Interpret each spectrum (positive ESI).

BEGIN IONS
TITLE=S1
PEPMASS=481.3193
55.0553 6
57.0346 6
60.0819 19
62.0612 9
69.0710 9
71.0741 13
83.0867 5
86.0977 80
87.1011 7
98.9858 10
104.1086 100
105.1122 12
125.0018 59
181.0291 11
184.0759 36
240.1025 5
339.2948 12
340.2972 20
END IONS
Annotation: Mass differences fit C2H8NO4P to 340.2972. By mass alone: 83.0867 C6H11+, 69.0710 C5H9+, 62.0612 C2H8NO+, 60.0819 C3H10N+, 57.0346 C3H5O+, 55.0553 C4H7+. No confident formula. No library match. Eluted at 472 s.

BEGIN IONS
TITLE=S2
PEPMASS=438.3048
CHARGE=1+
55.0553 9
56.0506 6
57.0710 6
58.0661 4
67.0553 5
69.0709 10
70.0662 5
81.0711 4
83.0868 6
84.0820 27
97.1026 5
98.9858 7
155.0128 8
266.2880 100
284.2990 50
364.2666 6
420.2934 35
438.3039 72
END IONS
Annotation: Mass differences fit H2O to 420.2934. By mass alone: 69.0709 C5H9+, 67.0553 C5H7+, 57.0710 C4H9+, 56.0506 C3H6N+, 55.0553 C4H7+. No confident formula. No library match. Eluted at 472 s.

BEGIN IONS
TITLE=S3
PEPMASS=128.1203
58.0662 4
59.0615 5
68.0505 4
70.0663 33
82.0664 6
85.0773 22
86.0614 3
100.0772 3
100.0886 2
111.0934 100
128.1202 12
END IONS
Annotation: Mass differences fit NH3 to 111.0934. By mass alone: 70.0663 C4H8N+, 59.0615 C2H7N2+. No confident formula. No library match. Eluted at 473 s.

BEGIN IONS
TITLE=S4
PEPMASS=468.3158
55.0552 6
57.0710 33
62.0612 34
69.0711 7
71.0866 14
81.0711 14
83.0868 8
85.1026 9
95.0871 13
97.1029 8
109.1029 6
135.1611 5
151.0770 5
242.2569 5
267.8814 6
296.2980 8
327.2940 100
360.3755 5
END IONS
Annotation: Mass differences fit C2H8NO4P to 327.2940. By mass alone: 71.0866 C5H11+, 69.0711 C5H9+, 62.0612 C2H8NO+, 57.0710 C4H9+, 55.0552 C4H7+. Formula candidates: C26H46NO4S+ (47% of fragment height). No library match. Eluted at 473 s.

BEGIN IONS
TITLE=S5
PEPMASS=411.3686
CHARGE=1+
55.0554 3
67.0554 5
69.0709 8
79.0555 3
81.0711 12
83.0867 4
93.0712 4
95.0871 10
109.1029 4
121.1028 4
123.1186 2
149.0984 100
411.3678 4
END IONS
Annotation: By mass alone: 81.0711 C6H9+, 69.0709 C5H9+. No confident formula. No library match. Eluted at 474 s.

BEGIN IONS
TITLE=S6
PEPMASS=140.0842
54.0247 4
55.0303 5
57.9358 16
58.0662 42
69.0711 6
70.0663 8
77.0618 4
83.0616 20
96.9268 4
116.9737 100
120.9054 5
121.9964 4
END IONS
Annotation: By mass alone: 83.0616 C4H7N2+, 70.0663 C4H8N+, 58.0662 C3H8N+. No confident formula. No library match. Eluted at 475 s.

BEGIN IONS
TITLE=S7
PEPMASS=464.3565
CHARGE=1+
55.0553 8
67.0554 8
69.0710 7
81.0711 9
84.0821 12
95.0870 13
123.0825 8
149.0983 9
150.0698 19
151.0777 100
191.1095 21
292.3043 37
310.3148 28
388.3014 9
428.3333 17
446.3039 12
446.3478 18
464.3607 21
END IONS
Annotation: Mass differences fit H2O to 446.3478, 2 H2O to 428.3333. By mass alone: 81.0711 C6H9+, 69.0710 C5H9+, 67.0554 C5H7+, 55.0553 C4H7+. No confident formula. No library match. Eluted at 477 s.

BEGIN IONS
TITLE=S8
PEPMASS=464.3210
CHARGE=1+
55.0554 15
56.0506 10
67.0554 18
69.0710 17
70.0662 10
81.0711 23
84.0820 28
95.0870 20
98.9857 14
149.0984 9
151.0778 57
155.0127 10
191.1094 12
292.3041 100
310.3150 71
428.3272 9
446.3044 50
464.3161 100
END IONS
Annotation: By mass alone: 81.0711 C6H9+, 70.0662 C4H8N+, 69.0710 C5H9+, 67.0554 C5H7+, 56.0506 C3H6N+, 55.0554 C4H7+. No confident formula. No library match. Eluted at 478 s.

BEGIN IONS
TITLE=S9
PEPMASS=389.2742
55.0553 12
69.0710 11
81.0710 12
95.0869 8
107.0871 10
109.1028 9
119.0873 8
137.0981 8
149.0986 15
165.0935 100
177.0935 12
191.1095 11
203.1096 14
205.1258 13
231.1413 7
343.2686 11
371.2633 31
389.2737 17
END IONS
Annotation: Mass differences fit H2O to 371.2633, CH2O2 to 343.2686. By mass alone: 81.0710 C6H9+, 69.0710 C5H9+, 55.0553 C4H7+. Formula candidates: C21H41O4S+ (76% of fragment height). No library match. Eluted at 480 s.

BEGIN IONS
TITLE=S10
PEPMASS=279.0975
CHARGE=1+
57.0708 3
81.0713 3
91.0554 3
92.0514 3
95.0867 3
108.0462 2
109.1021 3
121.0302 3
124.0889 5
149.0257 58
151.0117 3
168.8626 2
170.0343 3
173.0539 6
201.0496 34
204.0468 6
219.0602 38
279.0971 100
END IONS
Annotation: Mass differences fit C6H6 to 201.0496. By mass alone: 57.0708 C4H9+. No confident formula. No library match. Eluted at 480 s.

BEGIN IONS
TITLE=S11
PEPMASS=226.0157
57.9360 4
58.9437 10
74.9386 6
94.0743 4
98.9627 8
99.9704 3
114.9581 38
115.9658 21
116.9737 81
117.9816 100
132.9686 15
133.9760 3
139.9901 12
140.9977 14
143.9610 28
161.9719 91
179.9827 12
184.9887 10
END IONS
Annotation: Likely inorganic or metal-containing ion. Eluted at 480 s.

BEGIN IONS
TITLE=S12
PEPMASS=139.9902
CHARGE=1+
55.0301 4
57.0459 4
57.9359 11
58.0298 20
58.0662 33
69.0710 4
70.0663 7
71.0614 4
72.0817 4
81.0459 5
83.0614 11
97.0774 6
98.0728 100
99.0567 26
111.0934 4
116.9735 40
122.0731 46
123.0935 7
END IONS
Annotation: No confident formula. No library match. Eluted at 481 s.

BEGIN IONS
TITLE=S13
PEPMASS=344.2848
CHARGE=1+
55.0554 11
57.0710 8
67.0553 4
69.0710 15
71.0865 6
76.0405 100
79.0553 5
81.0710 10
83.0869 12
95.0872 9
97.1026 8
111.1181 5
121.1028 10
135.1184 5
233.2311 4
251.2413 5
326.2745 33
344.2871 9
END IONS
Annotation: Mass differences fit H2O to 326.2745. By mass alone: 81.0710 C6H9+, 79.0553 C6H7+, 76.0405 C2H6NO2+, 71.0865 C5H11+, 69.0710 C5H9+, 57.0710 C4H9+, 55.0554 C4H7+. No confident formula. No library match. Eluted at 483 s.

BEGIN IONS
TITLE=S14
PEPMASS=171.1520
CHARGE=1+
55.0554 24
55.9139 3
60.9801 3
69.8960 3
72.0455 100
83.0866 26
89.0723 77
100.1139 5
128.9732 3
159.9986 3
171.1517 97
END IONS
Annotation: By mass alone: 83.0866 C6H11+, 72.0455 C3H6NO+, 55.0554 C4H7+. No confident formula. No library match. Eluted at 483 s.

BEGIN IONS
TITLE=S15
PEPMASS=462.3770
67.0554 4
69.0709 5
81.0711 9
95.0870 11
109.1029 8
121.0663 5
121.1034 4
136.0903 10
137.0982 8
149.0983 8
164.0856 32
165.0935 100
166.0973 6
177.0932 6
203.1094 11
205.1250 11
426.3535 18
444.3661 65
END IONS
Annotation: Mass differences fit H2O to 444.3661, 2 H2O to 426.3535. By mass alone: 81.0711 C6H9+, 69.0709 C5H9+. No confident formula. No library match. Eluted at 484 s.

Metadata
Organism: Mus musculus
Mass spectrometer: Q Exactive
Title: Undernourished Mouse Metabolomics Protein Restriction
